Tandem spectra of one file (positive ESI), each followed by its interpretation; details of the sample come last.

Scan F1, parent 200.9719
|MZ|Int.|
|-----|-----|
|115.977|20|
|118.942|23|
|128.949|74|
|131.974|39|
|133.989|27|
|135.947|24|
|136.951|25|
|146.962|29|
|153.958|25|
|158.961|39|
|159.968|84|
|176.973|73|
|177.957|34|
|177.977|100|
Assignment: Likely inorganic or metal-containing ion. Estimated probability 0.80. It comes off at 14.9 min.

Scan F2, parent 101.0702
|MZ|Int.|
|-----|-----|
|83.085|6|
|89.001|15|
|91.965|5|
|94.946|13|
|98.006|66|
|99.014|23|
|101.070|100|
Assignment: Composition C4H9N2O+; not identified further. This scan alone may not settle the call. Some main peaks are unassigned, so the spectrum may be mixed. It comes off at 14.6 min.

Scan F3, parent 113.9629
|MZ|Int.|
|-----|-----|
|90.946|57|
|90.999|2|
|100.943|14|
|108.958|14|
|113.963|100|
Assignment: Likely inorganic or metal-containing ion. Estimated probability 0.80. It comes off at 14.9 min.

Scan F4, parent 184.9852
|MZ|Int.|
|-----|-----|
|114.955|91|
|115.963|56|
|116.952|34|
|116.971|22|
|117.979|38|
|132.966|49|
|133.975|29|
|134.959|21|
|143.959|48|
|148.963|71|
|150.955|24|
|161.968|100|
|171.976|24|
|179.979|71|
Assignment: Likely inorganic or metal-containing ion. Estimated probability 0.80. It comes off at 14.7 min.

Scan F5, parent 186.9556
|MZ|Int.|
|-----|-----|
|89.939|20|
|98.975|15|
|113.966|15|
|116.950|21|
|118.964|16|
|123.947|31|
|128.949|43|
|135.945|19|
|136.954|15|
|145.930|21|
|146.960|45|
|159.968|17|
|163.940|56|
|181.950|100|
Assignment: Likely inorganic or metal-containing ion. This scan alone may not settle the call. Estimated probability 0.78. It comes off at 14.9 min.

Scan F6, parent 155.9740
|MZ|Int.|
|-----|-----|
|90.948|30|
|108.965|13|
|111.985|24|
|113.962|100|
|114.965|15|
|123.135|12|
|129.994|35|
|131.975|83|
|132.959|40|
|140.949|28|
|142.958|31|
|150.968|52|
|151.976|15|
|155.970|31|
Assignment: Likely inorganic or metal-containing ion. Estimated probability 0.80. It comes off at 14.9 min.

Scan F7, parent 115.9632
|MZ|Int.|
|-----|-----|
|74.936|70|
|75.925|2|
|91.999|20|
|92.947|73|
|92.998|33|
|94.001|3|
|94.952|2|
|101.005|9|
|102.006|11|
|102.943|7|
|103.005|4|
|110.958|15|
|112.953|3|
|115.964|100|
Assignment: Likely inorganic or metal-containing ion. This scan alone may not settle the call. Estimated probability 0.69. It comes off at 14.7 min.

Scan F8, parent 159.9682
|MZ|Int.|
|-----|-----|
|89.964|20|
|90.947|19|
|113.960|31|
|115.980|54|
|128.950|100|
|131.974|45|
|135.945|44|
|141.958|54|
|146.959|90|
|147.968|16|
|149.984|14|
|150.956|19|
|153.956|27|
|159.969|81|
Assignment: Likely inorganic or metal-containing ion. Estimated probability 0.80. It comes off at 14.9 min.

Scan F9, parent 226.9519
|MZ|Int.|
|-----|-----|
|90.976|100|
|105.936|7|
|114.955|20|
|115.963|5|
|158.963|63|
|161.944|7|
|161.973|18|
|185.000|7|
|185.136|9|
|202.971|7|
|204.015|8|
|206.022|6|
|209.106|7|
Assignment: Likely inorganic or metal-containing ion. Estimated probability 0.80. It comes off at 14.6 min.

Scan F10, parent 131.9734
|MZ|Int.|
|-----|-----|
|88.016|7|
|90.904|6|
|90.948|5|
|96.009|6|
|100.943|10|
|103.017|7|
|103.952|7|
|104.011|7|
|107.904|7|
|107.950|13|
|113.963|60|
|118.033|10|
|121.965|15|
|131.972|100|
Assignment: Probably not a sample metabolite as such: iron adduct ion, FeC2H6NO2+. This scan alone may not settle the call. Estimated probability 0.94. It comes off at 14.9 min.

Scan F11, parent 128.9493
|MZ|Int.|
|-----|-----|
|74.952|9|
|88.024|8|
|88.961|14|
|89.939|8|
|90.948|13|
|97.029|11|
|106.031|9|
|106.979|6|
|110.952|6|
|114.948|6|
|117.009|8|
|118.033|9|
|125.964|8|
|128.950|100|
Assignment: Tentative composition C2H3Cl2O2+. This scan alone may not settle the call. It comes off at 14.9 min.

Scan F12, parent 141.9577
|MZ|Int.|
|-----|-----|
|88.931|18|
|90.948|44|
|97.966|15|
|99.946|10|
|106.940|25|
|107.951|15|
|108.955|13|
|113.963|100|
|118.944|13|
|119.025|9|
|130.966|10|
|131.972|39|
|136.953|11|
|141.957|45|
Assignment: Likely inorganic or metal-containing ion. Estimated probability 0.80. It comes off at 14.9 min.

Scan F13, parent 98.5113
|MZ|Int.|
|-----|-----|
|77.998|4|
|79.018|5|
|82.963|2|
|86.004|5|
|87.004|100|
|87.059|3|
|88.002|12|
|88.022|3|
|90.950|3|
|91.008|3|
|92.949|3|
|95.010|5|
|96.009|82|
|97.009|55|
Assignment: No annotation. It comes off at 14.7 min.

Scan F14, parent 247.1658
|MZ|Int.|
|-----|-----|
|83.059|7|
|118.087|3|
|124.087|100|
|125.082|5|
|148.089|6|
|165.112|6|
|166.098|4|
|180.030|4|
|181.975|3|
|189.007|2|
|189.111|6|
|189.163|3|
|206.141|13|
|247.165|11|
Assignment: Composition C12H19N6+; not identified further. This scan alone may not settle the call. Estimated probability 0.97. It comes off at 14.6 min.
Peak formulas, by exact mass: m/z 247.165 precursor; m/z 206.141 C10H16N5+ loss of C2H3N; m/z 125.082 C5H9N4+; m/z 124.087 C6H10N3+

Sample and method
Organism or sample type: Citrus sinensis
MS platform: maXis 4G
Run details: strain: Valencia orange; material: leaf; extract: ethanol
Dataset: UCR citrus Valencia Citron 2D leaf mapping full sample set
